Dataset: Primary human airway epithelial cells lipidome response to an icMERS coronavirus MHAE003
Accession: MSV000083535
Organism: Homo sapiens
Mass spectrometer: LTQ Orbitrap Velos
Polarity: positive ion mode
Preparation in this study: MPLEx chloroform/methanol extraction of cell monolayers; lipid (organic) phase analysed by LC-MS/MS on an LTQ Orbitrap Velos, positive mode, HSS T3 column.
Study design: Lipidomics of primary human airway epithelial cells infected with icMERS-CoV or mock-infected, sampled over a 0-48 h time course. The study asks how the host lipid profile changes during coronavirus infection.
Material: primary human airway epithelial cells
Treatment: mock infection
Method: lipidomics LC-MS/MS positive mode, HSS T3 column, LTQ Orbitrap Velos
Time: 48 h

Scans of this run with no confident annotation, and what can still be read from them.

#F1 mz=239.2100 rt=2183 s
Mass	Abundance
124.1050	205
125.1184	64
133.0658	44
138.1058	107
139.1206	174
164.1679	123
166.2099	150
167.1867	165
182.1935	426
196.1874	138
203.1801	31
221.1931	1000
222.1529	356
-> Composition C14H27N2O+; not identified further. This scan alone may not settle the call. Much of the strong signal is not assigned to this ion.

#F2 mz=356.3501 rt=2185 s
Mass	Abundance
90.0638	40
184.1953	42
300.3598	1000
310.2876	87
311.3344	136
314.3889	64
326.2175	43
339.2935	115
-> Ion formula probably C22H46NO2+.

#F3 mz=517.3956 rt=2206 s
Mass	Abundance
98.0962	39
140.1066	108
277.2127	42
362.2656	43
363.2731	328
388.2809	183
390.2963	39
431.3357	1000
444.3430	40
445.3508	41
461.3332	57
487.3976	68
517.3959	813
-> Candidate ion formulas, none certain: C26H53N4O6+, score 0.12. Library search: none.

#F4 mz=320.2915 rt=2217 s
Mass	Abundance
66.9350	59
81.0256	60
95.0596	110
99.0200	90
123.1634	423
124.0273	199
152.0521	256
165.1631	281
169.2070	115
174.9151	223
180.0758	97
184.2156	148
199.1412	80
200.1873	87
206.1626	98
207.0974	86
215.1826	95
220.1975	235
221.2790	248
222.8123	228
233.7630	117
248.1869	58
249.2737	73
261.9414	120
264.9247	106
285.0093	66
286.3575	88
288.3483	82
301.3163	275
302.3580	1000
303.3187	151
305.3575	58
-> By mass alone: 95.0596 C5H7N2+. No formula scored well. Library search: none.

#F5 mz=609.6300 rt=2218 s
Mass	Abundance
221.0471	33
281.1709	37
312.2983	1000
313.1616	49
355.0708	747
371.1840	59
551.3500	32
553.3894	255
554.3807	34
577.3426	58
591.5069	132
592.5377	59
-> Likely siloxane background ion. This scan alone may not settle the call. Confidence 0.93.

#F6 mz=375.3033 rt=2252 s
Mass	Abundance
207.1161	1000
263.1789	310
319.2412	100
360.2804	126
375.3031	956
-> Ion formula probably C28H39+. Confidence 0.75.
Peaks:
- m/z 375.3031 precursor
- m/z 360.2804 C27H36+•
- m/z 319.2412 C24H31+
- m/z 263.1789 C20H23+
- m/z 207.1161 C16H15+

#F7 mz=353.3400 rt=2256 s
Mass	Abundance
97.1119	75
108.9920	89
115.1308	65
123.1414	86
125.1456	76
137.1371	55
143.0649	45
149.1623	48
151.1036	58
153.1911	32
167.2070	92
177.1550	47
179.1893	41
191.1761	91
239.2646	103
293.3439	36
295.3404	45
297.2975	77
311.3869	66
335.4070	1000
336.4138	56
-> Composition C23H45O2+; not identified further. This scan alone may not settle the call. Much of the strong signal is not assigned to this ion.

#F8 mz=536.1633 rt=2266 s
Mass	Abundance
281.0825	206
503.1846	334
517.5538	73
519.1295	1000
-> Likely siloxane background ion. This scan alone may not settle the call. Confidence 0.93.

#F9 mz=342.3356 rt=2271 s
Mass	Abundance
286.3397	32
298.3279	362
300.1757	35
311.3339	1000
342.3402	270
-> Composition C21H44NO2+; not identified further. This scan alone may not settle the call.

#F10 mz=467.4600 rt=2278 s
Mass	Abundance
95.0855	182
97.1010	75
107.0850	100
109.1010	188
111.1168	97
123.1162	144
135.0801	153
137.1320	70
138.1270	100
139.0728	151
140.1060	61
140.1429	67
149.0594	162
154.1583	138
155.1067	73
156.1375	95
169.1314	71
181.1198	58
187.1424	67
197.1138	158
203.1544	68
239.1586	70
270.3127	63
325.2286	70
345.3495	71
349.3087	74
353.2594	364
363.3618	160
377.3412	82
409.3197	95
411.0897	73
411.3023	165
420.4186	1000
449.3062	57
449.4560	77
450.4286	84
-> By mass alone: 155.1067 C9H15O2+, 154.1583 C10H20N+, 140.1429 C9H18N+, 138.1270 C9H16N+, 137.1320 C10H17+, 123.1162 C9H15+, 111.1168 C8H15+, 109.1010 C8H13+, 107.0850 C8H11+, 97.1010 C7H13+, 95.0855 C7H11+. No formula scored well. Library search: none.

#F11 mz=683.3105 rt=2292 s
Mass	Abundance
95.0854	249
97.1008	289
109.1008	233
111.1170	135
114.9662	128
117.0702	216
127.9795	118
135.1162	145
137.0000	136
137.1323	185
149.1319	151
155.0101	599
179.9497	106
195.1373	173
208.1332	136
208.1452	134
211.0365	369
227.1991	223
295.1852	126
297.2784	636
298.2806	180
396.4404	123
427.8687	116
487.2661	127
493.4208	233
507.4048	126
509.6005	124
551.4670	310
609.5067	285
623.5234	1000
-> By mass alone: 149.1319 C11H17+, 137.1323 C10H17+, 135.1162 C10H15+, 117.0702 C9H9+, 111.1170 C8H15+, 109.1008 C8H13+, 97.1008 C7H13+, 95.0854 C7H11+. No formula scored well. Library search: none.

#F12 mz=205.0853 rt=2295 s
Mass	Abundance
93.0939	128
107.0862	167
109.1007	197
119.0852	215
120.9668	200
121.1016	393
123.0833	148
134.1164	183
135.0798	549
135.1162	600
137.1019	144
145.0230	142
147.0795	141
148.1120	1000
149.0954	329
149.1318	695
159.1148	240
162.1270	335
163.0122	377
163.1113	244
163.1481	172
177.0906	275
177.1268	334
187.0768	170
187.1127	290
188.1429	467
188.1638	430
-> Ion formula probably C12H13O3+. This scan alone may not settle the call.

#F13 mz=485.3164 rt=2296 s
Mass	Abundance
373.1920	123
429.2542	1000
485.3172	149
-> Ion formula probably C30H46O3P+. Confidence 0.60.
Peaks:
- m/z 485.3172 precursor
- m/z 429.2542 C26H38O3P+
- m/z 373.1920 C22H30O3P+

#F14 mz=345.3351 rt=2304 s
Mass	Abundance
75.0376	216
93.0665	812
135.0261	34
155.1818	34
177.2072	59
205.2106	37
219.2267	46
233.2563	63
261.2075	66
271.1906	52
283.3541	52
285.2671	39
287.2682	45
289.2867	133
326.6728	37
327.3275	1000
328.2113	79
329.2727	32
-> Ion formula probably C21H45O3+.

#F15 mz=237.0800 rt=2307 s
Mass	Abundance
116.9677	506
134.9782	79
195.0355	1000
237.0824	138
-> Reads as calcium adduct ion (CaC8H21O3S+). Confidence 0.93.

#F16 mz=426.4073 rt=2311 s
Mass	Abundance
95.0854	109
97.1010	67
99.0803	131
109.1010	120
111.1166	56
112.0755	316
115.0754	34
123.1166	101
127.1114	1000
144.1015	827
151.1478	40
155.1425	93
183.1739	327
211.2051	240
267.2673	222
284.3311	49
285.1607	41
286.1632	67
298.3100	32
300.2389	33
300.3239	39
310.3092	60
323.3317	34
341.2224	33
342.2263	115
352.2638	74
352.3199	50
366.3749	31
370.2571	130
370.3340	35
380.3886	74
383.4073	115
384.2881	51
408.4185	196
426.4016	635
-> By mass alone: 123.1166 C9H15+, 111.1166 C8H15+, 109.1010 C8H13+, 97.1010 C7H13+, 95.0854 C7H11+. No formula scored well. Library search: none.
